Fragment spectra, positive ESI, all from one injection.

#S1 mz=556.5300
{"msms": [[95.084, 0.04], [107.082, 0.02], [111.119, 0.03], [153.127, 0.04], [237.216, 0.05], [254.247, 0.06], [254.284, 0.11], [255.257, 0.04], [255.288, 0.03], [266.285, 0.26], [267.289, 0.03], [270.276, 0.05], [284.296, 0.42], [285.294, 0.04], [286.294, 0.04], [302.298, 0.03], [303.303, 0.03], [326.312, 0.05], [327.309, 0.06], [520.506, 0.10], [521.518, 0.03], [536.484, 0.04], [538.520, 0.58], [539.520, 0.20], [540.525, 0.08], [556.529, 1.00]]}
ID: Probably Cer 34:0;O3, C34H69NO4, as [M+H]+. Retention time: 12.8 min.
Assigned peaks: 556.529 = C34H70NO4+ (precursor); 538.520 = C34H68NO3+ (loss of H2O); 520.506 = C34H66NO2+ (loss of 2 H2O); 303.303 = C22H39+; 284.296 = C18H38NO+; 266.285 = C18H36N+; 254.284 = C17H36N+; 254.247 = C16H32NO+; 153.127 = C10H17O+; 95.084 = C7H11+

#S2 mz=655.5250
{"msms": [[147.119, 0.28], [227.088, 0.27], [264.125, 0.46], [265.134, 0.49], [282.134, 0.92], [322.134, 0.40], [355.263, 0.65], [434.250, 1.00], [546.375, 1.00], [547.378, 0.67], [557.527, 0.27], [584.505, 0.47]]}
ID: Best ion formula, uncertain: C37H71N2O7+. This scan alone may not settle the call. Retention time: 12.9 min.

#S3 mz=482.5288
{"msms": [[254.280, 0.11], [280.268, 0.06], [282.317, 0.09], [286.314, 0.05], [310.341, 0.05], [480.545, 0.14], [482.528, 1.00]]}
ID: Best ion formula, uncertain: C32H68NO+. This scan alone may not settle the call. Retention time: 13.0 min.

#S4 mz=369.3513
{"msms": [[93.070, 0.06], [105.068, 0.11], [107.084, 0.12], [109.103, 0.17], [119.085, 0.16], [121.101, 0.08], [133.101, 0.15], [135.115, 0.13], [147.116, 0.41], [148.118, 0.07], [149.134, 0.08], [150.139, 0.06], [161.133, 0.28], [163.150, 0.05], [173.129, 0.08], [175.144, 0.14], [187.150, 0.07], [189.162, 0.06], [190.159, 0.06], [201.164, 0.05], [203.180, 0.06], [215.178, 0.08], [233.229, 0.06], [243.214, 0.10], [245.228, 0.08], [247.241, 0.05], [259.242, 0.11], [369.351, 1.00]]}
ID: Ion formula C27H45+; adduct and structure open. This scan alone may not settle the call. Retention time: 13.1 min.
Assigned peaks: 369.351 = C27H45+ (precursor); 259.242 = C19H31+; 247.241 = C18H31+; 215.178 = C16H23+; 203.180 = C15H23+; 201.164 = C15H21+; 189.162 = C14H21+; 161.133 = C12H17+; 147.116 = C11H15+; 133.101 = C10H13+; 121.101 = C9H13+; 119.085 = C9H11+; 93.070 = C7H9+

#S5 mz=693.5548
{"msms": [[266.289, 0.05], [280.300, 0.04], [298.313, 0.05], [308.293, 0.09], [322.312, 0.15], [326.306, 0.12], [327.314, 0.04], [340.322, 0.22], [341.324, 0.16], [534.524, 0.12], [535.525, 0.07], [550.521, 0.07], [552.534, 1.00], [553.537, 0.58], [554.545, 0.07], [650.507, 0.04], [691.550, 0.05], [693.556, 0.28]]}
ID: Probably PE-Cer 35:0;O3, C37H77N2O7P, as [M+H]+. Retention time: 13.6 min.
Assigned peaks: 552.534 = C35H70NO3+; 550.521 = C35H68NO3+; 534.524 = C35H68NO2+; 340.322 = C21H42NO2+; 326.306 = C20H40NO2+; 308.293 = C20H38NO+; 280.300 = C19H38N+

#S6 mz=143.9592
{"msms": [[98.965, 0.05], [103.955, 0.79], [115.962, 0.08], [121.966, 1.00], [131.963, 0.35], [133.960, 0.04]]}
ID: Reads as inorganic or metal-containing ion. Retention time: 13.7 min.

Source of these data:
Organism: Homo sapiens
MS platform: maXis
Study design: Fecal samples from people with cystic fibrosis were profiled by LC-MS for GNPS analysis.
This injection: material: feces; clinical group: cystic fibrosis
Data set: CF Fecal study
